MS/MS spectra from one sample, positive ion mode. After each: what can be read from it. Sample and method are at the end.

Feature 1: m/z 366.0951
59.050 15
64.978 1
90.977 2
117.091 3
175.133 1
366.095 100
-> Ion C18H17NNaO6+, likely [M+Na]+ of C18H17NO6; structure open. This ion alone may not settle the call. Retention 2.7 min.
Peaks:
366.095 C18H17NNaO6+ precursor
59.050 C3H7O+

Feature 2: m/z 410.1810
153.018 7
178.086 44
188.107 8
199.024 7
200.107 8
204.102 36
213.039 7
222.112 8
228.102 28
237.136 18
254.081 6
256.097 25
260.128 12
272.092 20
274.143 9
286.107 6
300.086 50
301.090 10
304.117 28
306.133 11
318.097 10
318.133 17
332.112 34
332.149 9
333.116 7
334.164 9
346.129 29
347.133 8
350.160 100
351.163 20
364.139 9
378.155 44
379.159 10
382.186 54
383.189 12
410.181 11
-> Ion C20H28NO8+, likely [M+H]+ of C20H27NO8; structure open. Retention 2.7 min.
Peaks:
410.181 C20H28NO8+ precursor
382.186 C19H28NO7+ (CO lost)
378.155 C19H24NO7+ (CH4O lost)
364.139 C18H22NO7+ (C2H6O lost)
350.160 C18H24NO6+ (C2H4O2 lost)
346.129 C18H20NO6+ (C2H8O2 lost)
334.164 C18H24NO5+ (C2H4O3 lost)
332.149 C18H22NO5+ (C2H6O3 lost)
332.112 C17H18NO6+ (C3H10O2 lost)
318.133 C17H20NO5+ (C3H8O3 lost)
306.133 C16H20NO5+ (C4H8O3 lost)
304.117 C16H18NO5+ (C4H10O3 lost)
274.143 C16H20NO3+ (C4H8O5 lost)
260.128 C15H18NO3+ (C5H10O5 lost)
228.102 C14H14NO2+ (C6H14O6 lost)
222.112 C12H16NO3+ (C8H12O5 lost)
213.039 C9H9O6+ (C11H19NO2 lost)
204.102 C12H14NO2+
200.107 C13H14NO+
199.024 C8H7O6+
188.107 C12H14NO+
178.086 C10H12NO2+
153.018 C7H5O4+

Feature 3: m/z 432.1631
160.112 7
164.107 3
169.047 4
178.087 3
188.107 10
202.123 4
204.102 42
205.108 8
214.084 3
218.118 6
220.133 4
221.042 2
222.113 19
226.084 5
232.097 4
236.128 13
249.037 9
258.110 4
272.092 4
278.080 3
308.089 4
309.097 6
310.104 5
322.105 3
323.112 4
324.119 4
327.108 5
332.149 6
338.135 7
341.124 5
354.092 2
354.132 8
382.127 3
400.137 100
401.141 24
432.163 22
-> Ion C20H27NNaO8+, likely [M+Na]+ of C20H27NO8; structure open. This ion alone may not settle the call. Retention 2.7 min.
Peaks:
432.163 C20H27NNaO8+ precursor
400.137 C19H23NNaO7+ (CH4O lost)
338.135 C18H21NNaO4+ (C2H6O4 lost)
310.104 C16H17NNaO4+ (C4H10O4 lost)
258.110 C13H17NNaO3+ (C7H10O5 lost)
249.037 C10H10NaO6+ (C10H17NO2 lost)
236.128 C13H18NO3+ (C7H9NaO5 lost)
232.097 C13H14NO3+
226.084 C12H13NNaO2+
222.113 C12H16NO3+
220.133 C13H18NO2+
218.118 C13H16NO2+
204.102 C12H14NO2+
188.107 C12H14NO+
169.047 C6H10NaO4+
160.112 C11H14N+

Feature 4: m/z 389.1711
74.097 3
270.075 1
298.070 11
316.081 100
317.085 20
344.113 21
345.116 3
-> Ion formula probably C20H25N2O6+. Retention 2.7 min.
Peaks:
344.113 C18H18NO6+ (C2H7N lost)
316.081 C16H14NO6+ (C4H11N lost)

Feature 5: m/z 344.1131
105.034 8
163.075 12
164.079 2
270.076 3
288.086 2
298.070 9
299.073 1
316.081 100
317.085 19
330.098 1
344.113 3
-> Ion C18H18NO6+, likely [M+H]+ of C18H17NO6; structure open. Retention 2.7 min.
Peaks:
344.113 C18H18NO6+ precursor
316.081 C16H14NO6+ (C2H4 lost)
298.070 C16H12NO5+ (C2H6O lost)
163.075 C10H11O2+ (C8H7NO4 lost)
105.034 C7H5O+

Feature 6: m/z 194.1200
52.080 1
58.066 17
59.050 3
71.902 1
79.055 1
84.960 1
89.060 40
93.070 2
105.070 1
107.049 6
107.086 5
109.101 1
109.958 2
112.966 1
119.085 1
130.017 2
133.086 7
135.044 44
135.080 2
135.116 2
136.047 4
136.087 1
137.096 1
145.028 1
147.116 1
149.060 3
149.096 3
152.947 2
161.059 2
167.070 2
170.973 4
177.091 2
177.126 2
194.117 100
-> Ion C11H16NO2+, likely [M+H]+ of C11H15NO2; structure open. Retention 2.7 min.
Peaks:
194.117 C11H16NO2+ precursor
177.091 C11H13O2+ (NH3 lost)
149.096 C10H13O+ (CH3NO lost)
149.060 C9H9O2+ (C2H7N lost)
135.116 C10H15+ (CHNO2 lost)
135.080 C9H11O+ (C2H5NO lost)
135.044 C8H7O2+ (C3H9N lost)
107.086 C8H11+ (C3H5NO2 lost)
107.049 C7H7O+ (C4H9NO lost)
93.070 C7H9+ (C4H7NO2 lost)
59.050 C3H7O+ (C8H9NO lost)
58.066 C3H8N+ (C8H8O2 lost)

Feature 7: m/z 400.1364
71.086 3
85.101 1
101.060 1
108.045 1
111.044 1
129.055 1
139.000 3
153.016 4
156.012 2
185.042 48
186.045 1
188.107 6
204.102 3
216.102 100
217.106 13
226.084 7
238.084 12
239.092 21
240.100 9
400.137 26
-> Ion C19H23NNaO7+, likely [M+Na]+ of C19H23NO7; structure open. Retention 2.7 min.
Peaks:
400.137 C19H23NNaO7+ precursor
240.100 C13H15NNaO2+ (C6H8O5 lost)
239.092 C12H15O5+ (C7H8NNaO2 lost)
238.084 C13H13NNaO2+ (C6H10O5 lost)
226.084 C12H13NNaO2+ (C7H10O5 lost)
216.102 C13H14NO2+ (C6H9NaO5 lost)
188.107 C12H14NO+
185.042 C6H10NaO5+

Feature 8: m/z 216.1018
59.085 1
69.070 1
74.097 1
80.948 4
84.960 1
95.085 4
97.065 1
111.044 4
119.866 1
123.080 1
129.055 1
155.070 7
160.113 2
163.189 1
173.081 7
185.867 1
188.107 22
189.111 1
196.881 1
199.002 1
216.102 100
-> Ion formula probably C13H14NO2+. Retention 2.7 min.
Peaks:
216.102 C13H14NO2+ precursor
188.107 C12H14NO+ (CO lost)
160.113 C11H14N+ (C2O2 lost)
123.080 C8H11O+ (C5H3NO lost)
111.044 C6H7O2+ (C7H7N lost)
97.065 C6H9O+ (C7H5NO lost)
95.085 C7H11+ (C6H3NO2 lost)
69.070 C5H9+ (C8H5NO2 lost)

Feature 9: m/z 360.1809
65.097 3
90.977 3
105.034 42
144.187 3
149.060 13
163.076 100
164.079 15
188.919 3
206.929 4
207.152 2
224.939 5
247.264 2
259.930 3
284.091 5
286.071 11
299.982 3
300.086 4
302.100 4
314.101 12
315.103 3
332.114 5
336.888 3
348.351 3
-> Ion C20H26NO5+, likely [M+NH4]+ of C20H22O5; structure open. Class: Benzene and substituted derivatives. This scan alone may not settle the call. Retention 2.7 min.
Peaks:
163.076 C10H11O2+ (C10H15NO3 lost)
149.060 C9H9O2+
105.034 C7H5O+
Possible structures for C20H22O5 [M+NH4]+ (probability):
Di(propylene glycol) dibenzoate, CC(COCC(C)OC(=O)c1ccccc1)OC(=O)c1ccccc1 27%
2-(2-benzoyloxypropoxy)propyl benzoate, CC(COC(=O)c1ccccc1)OCC(C)OC(=O)c1ccccc1 11%
3-(3-benzoyloxypropoxy)propyl benzoate, O=C(OCCCOCCCOC(=O)c1ccccc1)c1ccccc1 7%
2-(1-benzoyloxypropan-2-yloxy)propyl benzoate, CC(COC(=O)c1ccccc1)OC(C)COC(=O)c1ccccc1 6%
other 49%

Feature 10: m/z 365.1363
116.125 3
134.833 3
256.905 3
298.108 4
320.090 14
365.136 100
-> Ion formula probably C20H22NaO5+. This scan alone may not settle the call. Retention 2.7 min.

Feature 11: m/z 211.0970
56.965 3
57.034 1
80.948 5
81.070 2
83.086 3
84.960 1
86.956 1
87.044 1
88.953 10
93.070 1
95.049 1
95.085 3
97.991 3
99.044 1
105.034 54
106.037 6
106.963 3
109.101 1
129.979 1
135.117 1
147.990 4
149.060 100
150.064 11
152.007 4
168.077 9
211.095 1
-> Tentatively 2-(2-Hydroxyethoxy)ethyl benzoate, O=C(OCCOCCO)c1ccccc1 or a related isomer (C11H14O4, [M+H]+). Class: Benzene and substituted derivatives. Retention 2.7 min.
Peaks:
211.095 C11H15O4+ precursor
149.060 C9H9O2+ (C2H6O2 lost)
105.034 C7H5O+ (C4H10O3 lost)
Possible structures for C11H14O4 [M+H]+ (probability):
2-(2-Hydroxyethoxy)ethyl benzoate, O=C(OCCOCCO)c1ccccc1 43%
other 57%

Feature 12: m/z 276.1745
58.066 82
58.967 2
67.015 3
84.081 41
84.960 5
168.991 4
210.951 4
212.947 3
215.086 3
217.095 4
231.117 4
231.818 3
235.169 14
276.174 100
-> Ion formula probably C20H22N+. This scan alone may not settle the call. Retention 2.7 min.
Peaks:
276.174 C20H22N+ precursor
231.117 C18H15+ (C2H7N lost)
84.081 C5H10N+ (C15H12 lost)
58.066 C3H8N+
Possible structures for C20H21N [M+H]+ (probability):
cyclobenzaprine, CN(C)CCC=C1c2ccccc2C=Cc2ccccc21 20%
other 80%

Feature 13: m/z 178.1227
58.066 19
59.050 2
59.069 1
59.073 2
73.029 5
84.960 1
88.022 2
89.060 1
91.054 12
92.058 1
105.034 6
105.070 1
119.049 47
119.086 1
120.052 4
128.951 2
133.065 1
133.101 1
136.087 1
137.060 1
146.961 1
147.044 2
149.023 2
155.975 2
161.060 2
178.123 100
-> Ion C11H16NO+, likely [M]+ of C11H16NO; structure open. Retention 2.7 min.
Peaks:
178.123 C11H16NO+ precursor
119.049 C8H7O+ (C3H9N lost)
105.034 C7H5O+ (C4H11N lost)
91.054 C7H7+ (C4H9NO lost)
58.066 C3H8N+ (C8H8O lost)
Possible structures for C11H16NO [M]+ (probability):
trimethyl(phenacyl)azanium, C[N+](C)(C)CC(=O)c1ccccc1 52%
other 48%

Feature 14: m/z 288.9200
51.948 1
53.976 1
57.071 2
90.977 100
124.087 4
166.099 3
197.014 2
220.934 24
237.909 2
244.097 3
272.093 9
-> Likely inorganic or metal-containing ion. Retention 2.7 min.

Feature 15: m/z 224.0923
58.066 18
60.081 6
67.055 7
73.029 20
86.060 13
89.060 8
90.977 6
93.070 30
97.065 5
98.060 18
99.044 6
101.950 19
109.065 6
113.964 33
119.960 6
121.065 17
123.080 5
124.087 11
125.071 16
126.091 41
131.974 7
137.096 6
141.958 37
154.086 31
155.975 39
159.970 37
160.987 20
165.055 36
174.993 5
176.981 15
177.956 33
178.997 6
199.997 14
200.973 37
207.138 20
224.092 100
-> Ion formula probably C11H14NO4+. This spectrum alone may not be enough to confirm it. Retention 2.8 min.

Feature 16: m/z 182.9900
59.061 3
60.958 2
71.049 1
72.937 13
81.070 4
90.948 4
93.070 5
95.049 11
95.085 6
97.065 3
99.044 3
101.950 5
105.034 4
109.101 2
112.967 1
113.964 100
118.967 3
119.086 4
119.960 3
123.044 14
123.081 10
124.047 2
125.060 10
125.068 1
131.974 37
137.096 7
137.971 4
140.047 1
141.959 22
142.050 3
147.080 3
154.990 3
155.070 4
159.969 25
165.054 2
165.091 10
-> Likely inorganic or metal-containing ion. This scan alone may not settle the call. Retention 2.8 min.

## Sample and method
Sample origin: Homo sapiens
Instrument: Q Exactive
Method: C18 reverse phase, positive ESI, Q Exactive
Extract: ethanol-water (9:1)
Run type: standard
